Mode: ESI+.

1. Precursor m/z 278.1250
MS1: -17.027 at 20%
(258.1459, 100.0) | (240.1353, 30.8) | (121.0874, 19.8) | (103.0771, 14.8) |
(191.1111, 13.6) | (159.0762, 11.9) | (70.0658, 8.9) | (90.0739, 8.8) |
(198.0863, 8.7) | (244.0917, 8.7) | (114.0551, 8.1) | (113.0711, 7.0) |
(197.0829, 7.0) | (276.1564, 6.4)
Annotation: Small ions: 159.0762 C6H11N2O3+, 114.0551 C5H8NO2+, 113.0711 C5H9N2O+, 70.0658 C4H8N+. Retention time: 581 s. Energy setting: 30.

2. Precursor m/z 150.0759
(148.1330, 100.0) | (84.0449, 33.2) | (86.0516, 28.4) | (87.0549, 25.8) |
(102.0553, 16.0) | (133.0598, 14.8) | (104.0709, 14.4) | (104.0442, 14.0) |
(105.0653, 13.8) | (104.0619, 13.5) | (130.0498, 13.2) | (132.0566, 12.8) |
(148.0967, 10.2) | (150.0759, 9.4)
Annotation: Tentative composition C5H12NO4+. Much of the strong signal is not assigned to this ion. The spectrum may be mixed. Retention time: 589 s. Energy setting: 30.

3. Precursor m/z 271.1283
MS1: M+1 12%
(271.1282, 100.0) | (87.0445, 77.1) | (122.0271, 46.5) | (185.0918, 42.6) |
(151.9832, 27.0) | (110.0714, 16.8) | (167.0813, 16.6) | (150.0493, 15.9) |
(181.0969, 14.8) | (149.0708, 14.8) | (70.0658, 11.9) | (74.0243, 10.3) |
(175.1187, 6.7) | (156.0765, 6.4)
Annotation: Small ions: 110.0714 C5H8N3+, 87.0445 C4H7O2+, 74.0243 C2H4NO2+, 70.0658 C4H8N+. Retention time: 584 s. Energy setting: 30.

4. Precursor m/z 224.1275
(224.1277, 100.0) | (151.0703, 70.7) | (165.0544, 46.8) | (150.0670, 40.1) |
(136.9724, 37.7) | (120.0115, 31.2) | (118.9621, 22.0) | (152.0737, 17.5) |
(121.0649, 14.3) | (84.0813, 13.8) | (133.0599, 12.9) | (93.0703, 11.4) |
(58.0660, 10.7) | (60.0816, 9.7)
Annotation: The ion is C12H18NO3+. A better scan would help confirm this. Retention time: 586 s. Energy setting: 30.

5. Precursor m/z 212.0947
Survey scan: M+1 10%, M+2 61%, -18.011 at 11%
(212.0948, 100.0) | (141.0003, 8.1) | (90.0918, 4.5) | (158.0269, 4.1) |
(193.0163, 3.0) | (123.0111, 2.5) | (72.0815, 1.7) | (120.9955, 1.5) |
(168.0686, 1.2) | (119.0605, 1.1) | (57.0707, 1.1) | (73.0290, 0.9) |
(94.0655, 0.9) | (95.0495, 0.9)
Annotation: Tentative composition C7H18NO4S+. Retention time: 588 s. Energy setting: 30.

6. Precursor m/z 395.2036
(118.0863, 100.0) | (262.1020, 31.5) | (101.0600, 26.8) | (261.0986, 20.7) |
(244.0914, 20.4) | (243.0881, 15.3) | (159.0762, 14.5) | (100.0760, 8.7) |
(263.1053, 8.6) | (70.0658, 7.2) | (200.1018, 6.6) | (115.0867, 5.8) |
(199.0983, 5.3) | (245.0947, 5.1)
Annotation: Small ions: 159.0762 C6H11N2O3+, 118.0863 C5H12NO2+, 115.0867 C5H11N2O+, 101.0600 C5H9O2+, 100.0760 C5H10NO+, 70.0658 C4H8N+. Retention time: 583 s. Energy setting: 30.

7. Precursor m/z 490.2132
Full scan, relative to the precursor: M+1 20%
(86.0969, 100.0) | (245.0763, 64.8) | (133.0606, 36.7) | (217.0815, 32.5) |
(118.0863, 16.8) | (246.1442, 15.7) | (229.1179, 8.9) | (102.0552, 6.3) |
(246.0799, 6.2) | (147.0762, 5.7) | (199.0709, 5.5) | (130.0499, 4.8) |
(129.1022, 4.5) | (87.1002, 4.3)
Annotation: Probably not a sample metabolite as such: magnesium adduct ion, MgC18H34N4O10+. Retention time: 583 s. Energy setting: 30.

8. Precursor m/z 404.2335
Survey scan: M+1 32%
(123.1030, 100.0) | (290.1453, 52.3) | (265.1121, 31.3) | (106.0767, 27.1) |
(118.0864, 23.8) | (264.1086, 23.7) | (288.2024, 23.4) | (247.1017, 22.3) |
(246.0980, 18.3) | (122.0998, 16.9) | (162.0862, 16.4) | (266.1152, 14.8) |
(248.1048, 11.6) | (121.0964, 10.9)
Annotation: Tentative composition C16H31N6O6+. The selected precursor is its M+1 isotope peak. Retention time: 583 s. Energy setting: 30.

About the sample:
Species: Mus musculus gut microbiota
Acquired on: Thermo Q Exactive Orbitrap
Treatment: 13C-inulin
Method: HILIC positive mode
Time: 24 h
Material: culture medium of fecal microbiota
Dose: 4 g/L
Sample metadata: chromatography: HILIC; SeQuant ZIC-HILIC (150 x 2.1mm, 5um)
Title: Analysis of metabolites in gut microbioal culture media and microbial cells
